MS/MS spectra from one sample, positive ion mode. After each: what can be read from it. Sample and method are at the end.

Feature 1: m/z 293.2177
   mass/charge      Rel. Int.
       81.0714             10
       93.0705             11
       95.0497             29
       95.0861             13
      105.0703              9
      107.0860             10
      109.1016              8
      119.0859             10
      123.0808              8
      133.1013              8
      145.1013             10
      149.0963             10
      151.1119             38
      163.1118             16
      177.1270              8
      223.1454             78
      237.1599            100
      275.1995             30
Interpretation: Low-mass fragments fit 93.0705 C7H9+. No confident formula. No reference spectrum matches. Observed at 5.8 min.

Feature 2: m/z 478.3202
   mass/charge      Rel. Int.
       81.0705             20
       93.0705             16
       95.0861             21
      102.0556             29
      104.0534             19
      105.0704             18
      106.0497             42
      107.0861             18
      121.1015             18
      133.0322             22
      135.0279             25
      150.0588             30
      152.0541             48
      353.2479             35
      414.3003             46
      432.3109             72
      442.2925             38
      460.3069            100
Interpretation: Low-mass fragments fit 121.1015 C9H13+, 107.0861 C8H11+, 106.0497 C3H8NO3+, 105.0704 C8H9+, 102.0556 C4H8NO2+, 95.0861 C7H11+, 93.0705 C7H9+, 81.0705 C6H9+. No confident formula. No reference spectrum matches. Observed at 5.8 min.

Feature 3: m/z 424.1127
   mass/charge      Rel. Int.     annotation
       95.0862              3
      111.0558              4
      180.1022              6
      188.0707              5   C11H10NO2+
      206.0841              5
      255.2112              4
      263.0818            100 C16H11N2O2+ (C5H7NO5 lost)
      281.0923             46 C16H13N2O3+ (C5H5NO4 lost)
      309.0872             71 C17H13N2O4+ (C4H5NO3 lost)
      324.2390              3
      352.2331              6
      353.2478              3
      370.2432              7
      371.2591              4
      388.2521              4
      406.1041             10 C21H16N3O6+ (H2O lost)
      406.2624              5
      424.1145             36 C21H18N3O7+ precursor
Interpretation: Ion C21H18N3O7+, likely [M+H]+ of C21H17N3O7; structure open. Confidence 0.80. Observed at 5.8 min.
Candidates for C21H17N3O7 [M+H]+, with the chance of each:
O=C(O)CC(NC(=O)c1cc2c([nH]c3ccccc32)c(-c2ccc(CO)o2)n1)C(=O)O (in silico) 16%
none of these 84%

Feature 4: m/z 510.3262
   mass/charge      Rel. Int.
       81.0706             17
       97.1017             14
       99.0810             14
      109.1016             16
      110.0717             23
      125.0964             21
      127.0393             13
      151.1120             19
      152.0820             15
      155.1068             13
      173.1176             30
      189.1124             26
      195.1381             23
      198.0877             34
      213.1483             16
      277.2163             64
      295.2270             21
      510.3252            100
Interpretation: Low-mass fragments fit 173.1176 C9H17O3+, 152.0820 C7H10N3O+, 151.1120 C10H15O+, 127.0393 C6H7O3+, 125.0964 C8H13O+, 110.0717 C5H8N3+, 109.1016 C8H13+, 99.0810 C6H11O+, 97.1017 C7H13+, 81.0706 C6H9+. Possible markers: 110.0717 (histidine immonium). No confident formula. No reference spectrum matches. Observed at 5.9 min.

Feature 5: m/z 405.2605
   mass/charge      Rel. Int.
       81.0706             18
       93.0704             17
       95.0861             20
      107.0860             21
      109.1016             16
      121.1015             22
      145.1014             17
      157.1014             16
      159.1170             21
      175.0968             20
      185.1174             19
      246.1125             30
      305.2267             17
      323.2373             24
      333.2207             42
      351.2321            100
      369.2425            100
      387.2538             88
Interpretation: Low-mass fragments fit 159.1170 C12H15+, 157.1014 C12H13+, 145.1014 C11H13+, 121.1015 C9H13+, 109.1016 C8H13+, 107.0860 C8H11+, 95.0861 C7H11+, 93.0704 C7H9+, 81.0706 C6H9+. No confident formula. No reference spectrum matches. Observed at 5.9 min.

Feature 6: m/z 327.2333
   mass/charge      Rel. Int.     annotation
       81.0705             22        C6H9+
       93.0704             16        C7H9+
       95.0861             18       C7H11+
      105.0704             18        C8H9+
      107.0860             20       C8H11+
      119.0859             15       C9H11+
      121.1015             21       C9H13+
      133.1014             17 C10H13+ (C12H18O2 lost)
      145.1013             18 C11H13+ (C11H18O2 lost)
      147.1170             18 C11H15+ (C11H16O2 lost)
      159.1170             28 C12H15+ (C10H16O2 lost)
      173.1326             15 C13H17+ (C9H14O2 lost)
      253.1952             84 C19H25+ (C3H6O2 lost)
      273.1848             21 C18H25O2+ (C4H6 lost)
      281.2266             18 C21H29+ (CH2O2 lost)
      291.1935             28
      309.2195             22
      327.2318            100 C22H31O2+ precursor
Interpretation: Ion formula probably C22H31O2+. Confidence 0.80. Observed at 5.9 min.

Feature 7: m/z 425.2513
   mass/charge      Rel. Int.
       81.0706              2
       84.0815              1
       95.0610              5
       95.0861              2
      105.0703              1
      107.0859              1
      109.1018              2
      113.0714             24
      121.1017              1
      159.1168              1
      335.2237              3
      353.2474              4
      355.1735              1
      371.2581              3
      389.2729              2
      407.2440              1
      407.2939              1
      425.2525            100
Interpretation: Low-mass fragments fit 113.0714 C5H9N2O+, 109.1018 C8H13+, 107.0859 C8H11+, 95.0861 C7H11+, 95.0610 C5H7N2+, 84.0815 C5H10N+, 81.0706 C6H9+. No confident formula. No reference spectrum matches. Observed at 6.0 min.

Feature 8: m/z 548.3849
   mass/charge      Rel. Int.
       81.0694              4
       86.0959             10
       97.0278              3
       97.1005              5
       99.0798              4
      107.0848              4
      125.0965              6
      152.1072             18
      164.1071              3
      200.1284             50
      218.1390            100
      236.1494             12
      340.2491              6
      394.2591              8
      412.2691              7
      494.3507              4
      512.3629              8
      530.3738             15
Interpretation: Mass differences fit H2O to 530.3738. Low-mass fragments fit 152.1072 C9H14NO+, 125.0965 C8H13O+. No confident formula. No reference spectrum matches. Observed at 6.1 min.

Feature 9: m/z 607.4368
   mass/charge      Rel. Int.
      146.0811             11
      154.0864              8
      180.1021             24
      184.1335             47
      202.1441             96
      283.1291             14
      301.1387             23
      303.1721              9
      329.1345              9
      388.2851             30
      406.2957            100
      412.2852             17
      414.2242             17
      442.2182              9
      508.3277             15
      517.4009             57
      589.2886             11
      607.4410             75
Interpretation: Low-mass fragments fit 146.0811 C6H12NO3+. No confident formula. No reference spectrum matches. Observed at 6.2 min.

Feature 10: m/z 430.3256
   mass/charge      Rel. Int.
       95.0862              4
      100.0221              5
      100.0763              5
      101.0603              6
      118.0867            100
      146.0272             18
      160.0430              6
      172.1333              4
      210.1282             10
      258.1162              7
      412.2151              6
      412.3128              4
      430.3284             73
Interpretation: Low-mass fragments fit 118.0867 C5H12NO2+, 101.0603 C5H9O2+. No confident formula. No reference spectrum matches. Observed at 6.2 min.

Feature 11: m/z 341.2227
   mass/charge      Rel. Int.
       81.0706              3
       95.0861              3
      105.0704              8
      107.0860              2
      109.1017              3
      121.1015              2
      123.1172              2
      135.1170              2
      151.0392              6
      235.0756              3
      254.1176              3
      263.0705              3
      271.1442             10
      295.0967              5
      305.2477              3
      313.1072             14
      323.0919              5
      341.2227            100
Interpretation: Mass differences fit HCl to 305.2477. Low-mass fragments fit 135.1170 C10H15+, 123.1172 C9H15+, 121.1015 C9H13+, 109.1017 C8H13+, 107.0860 C8H11+, 105.0704 C8H9+, 95.0861 C7H11+, 81.0706 C6H9+. No confident formula. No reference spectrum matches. Observed at 6.5 min.

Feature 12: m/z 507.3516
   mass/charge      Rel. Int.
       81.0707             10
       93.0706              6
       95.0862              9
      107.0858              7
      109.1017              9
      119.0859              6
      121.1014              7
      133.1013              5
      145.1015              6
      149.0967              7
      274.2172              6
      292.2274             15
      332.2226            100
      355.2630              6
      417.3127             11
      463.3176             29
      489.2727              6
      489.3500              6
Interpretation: Low-mass fragments fit 149.0967 C10H13O+, 145.1015 C11H13+, 133.1013 C10H13+, 121.1014 C9H13+, 119.0859 C9H11+, 109.1017 C8H13+, 107.0858 C8H11+, 95.0862 C7H11+, 93.0706 C7H9+, 81.0707 C6H9+. No confident formula. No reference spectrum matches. Observed at 7.0 min.

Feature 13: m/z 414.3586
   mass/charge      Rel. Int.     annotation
       81.0706              5        C6H9+
       93.0705              4        C7H9+
       95.0861              5       C7H11+
       97.1017              3       C7H13+
      105.0705              4        C8H9+
      107.0861              3       C8H11+
      109.1017              4       C8H13+
      118.0867             10    C5H12NO2+
      212.1510              3
      214.2168              8    C13H28NO+
      253.1937              4
      254.1985              7
      270.2428              3 C16H32NO2+ (C8H16O2 lost)
      271.2032              3
      276.1265              4
      396.2978             13
      396.3475             26 C24H46NO3+ (H2O lost)
      414.3577            100 C24H48NO4+ precursor
Interpretation: Ion formula probably C24H48NO4+. Confidence 0.89. Observed at 7.0 min.

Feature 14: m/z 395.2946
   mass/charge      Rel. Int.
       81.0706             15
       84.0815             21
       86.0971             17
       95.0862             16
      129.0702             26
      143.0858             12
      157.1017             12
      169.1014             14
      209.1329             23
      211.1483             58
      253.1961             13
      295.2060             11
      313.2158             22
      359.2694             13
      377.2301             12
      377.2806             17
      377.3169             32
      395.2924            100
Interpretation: Low-mass fragments fit 169.1014 C13H13+, 157.1017 C12H13+, 143.0858 C11H11+, 129.0702 C10H9+, 95.0862 C7H11+, 86.0971 C5H12N+, 84.0815 C5H10N+, 81.0706 C6H9+. Possible markers: 86.0971 (leucine or isoleucine immonium), 84.0815 (lysine or pipecolate immonium). No confident formula. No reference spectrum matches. Observed at 7.1 min.

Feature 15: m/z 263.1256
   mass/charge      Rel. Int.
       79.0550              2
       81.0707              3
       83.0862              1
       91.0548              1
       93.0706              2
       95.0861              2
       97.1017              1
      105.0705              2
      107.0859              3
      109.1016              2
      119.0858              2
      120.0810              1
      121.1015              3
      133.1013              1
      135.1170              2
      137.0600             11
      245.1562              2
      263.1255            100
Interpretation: Low-mass fragments fit 135.1170 C10H15+, 133.1013 C10H13+, 121.1015 C9H13+, 120.0810 C8H10N+, 119.0858 C9H11+, 109.1016 C8H13+, 107.0859 C8H11+, 105.0705 C8H9+, 97.1017 C7H13+, 95.0861 C7H11+, 93.0706 C7H9+, 91.0548 C7H7+, 83.0862 C6H11+, 81.0707 C6H9+, 79.0550 C6H7+. No confident formula. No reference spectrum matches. Observed at 7.1 min.

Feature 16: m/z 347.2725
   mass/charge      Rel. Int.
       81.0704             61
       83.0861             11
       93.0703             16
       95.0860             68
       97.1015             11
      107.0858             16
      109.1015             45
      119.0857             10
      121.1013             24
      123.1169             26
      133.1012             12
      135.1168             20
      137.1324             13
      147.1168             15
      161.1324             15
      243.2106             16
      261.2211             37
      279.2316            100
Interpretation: Low-mass fragments fit 161.1324 C12H17+, 147.1168 C11H15+, 137.1324 C10H17+, 135.1168 C10H15+, 133.1012 C10H13+, 123.1169 C9H15+, 121.1013 C9H13+, 119.0857 C9H11+, 109.1015 C8H13+, 107.0858 C8H11+, 97.1015 C7H13+, 95.0860 C7H11+, 93.0703 C7H9+, 83.0861 C6H11+, 81.0704 C6H9+. No confident formula. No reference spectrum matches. Observed at 7.4 min.

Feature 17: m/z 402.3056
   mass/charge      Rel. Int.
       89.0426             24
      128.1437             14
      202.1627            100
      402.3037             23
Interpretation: Low-mass fragments fit 128.1437 C8H18N+. Ranked ion formulas (unconfirmed): C22H44NO3S+ (100% of fragment height). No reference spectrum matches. Observed at 7.5 min.

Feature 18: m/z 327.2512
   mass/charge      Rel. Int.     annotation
       81.0706             45        C6H9+
       83.0862             21       C6H11+
       93.0705             39        C7H9+
       95.0861             38       C7H11+
      107.0861             40       C8H11+
      109.1017             32       C8H13+
      113.0966             25      C7H13O+
      119.0859             24       C9H11+
      121.1016             32       C9H13+
      133.1015             26 C10H13+ (C9H22O4 lost)
      135.1171             32 C10H15+ (C9H20O4 lost)
      147.1171             37 C11H15+ (C8H20O4 lost)
      149.1327             37 C11H17+ (C8H18O4 lost)
      161.1327             30 C12H17+ (C7H18O4 lost)
      165.1277             30 C11H17O+ (C8H18O3 lost)
      215.1797            100 C16H23+ (C3H12O4 lost)
      277.2164             82 C18H29O2+ (CH6O2 lost)
      309.2575             32
Interpretation: Ion C19H35O4+, likely [M+H]+ of C19H34O4; structure open. Confidence 0.75. Observed at 7.5 min.

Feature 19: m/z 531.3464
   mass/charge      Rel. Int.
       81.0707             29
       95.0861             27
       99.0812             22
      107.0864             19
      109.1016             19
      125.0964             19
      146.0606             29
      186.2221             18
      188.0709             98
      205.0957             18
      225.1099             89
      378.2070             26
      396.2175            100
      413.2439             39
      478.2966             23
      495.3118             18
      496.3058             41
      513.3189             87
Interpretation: Low-mass fragments fit 125.0964 C8H13O+, 109.1016 C8H13+, 107.0864 C8H11+, 99.0812 C6H11O+, 95.0861 C7H11+, 81.0707 C6H9+. No confident formula. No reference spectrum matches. Observed at 7.6 min.

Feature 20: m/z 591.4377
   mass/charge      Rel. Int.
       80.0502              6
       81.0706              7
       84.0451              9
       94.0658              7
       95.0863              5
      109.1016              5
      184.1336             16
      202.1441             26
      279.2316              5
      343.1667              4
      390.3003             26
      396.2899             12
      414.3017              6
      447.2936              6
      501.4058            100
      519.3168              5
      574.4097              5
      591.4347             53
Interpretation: Ranked ion formulas (unconfirmed): C34H59N2O6+ (84% of fragment height). If C34H59N2O6+: fragment formulas: 574.4097 C34H56NO6+, 501.4058 C31H53N2O3+, 414.3017 C26H40NO3+, 390.3003 C24H40NO3+, 279.2316 C18H31O2+, 202.1441 C10H20NO3+, 184.1336 C10H18NO2+, 109.1016 C8H13+, 95.0863 C7H11+, 94.0658 C6H8N+, 84.0451 C4H6NO+, 81.0706 C6H9+, 80.0502 C5H6N+. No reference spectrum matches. Observed at 7.6 min.

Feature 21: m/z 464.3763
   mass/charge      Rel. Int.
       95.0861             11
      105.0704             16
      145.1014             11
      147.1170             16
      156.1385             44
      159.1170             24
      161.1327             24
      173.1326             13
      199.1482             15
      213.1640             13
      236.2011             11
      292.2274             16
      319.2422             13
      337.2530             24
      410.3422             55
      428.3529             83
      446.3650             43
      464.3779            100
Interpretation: Low-mass fragments fit 173.1326 C13H17+, 161.1327 C12H17+, 159.1170 C12H15+, 156.1385 C9H18NO+, 147.1170 C11H15+, 145.1014 C11H13+, 105.0704 C8H9+, 95.0861 C7H11+. No confident formula. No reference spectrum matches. Observed at 7.6 min.

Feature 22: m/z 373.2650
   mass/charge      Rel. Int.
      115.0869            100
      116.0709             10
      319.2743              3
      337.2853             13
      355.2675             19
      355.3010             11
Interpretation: Low-mass fragments fit 116.0709 C5H10NO2+, 115.0869 C5H11N2O+. No confident formula. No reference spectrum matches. Observed at 7.6 min.

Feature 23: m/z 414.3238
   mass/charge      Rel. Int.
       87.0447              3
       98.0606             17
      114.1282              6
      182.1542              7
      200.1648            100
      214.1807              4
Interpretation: Low-mass fragments fit 114.1282 C7H16N+, 98.0606 C5H8NO+. No confident formula. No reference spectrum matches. Observed at 7.7 min.

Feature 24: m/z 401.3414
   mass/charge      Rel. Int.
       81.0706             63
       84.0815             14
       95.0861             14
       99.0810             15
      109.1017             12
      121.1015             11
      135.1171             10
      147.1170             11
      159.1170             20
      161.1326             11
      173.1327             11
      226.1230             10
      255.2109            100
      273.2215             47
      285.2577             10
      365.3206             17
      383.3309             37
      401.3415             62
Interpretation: Mass differences fit H2O to 383.3309, 2 H2O to 365.3206. Low-mass fragments fit 173.1327 C13H17+, 161.1326 C12H17+, 159.1170 C12H15+, 147.1170 C11H15+, 135.1171 C10H15+, 121.1015 C9H13+, 109.1017 C8H13+, 99.0810 C6H11O+, 95.0861 C7H11+, 84.0815 C5H10N+, 81.0706 C6H9+. No confident formula. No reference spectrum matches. Observed at 7.7 min.

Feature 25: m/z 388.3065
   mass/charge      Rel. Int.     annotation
      116.0710             60    C5H10NO2+
      174.1126              7    C8H16NO3+
      270.2430            100 C16H32NO2+ (C5H10O3 lost)
      328.2849             18 C19H38NO3+ (C2H4O2 lost)
      330.2643             18 C18H36NO4+ (C3H6O lost)
      388.3066             77 C21H42NO5+ precursor
Interpretation: Ion formula probably C21H42NO5+. Confidence 0.76. Observed at 7.9 min.

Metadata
Species: Mus musculus
Acquired on: Q Exactive
Study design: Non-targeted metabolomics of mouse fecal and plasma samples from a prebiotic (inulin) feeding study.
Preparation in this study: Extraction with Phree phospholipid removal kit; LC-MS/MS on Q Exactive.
Sample: material: feces; treatment: inulin prebiotic; extract: Phree phospholipid removal kit
Project: Plasma and Fecal Samples
Accession: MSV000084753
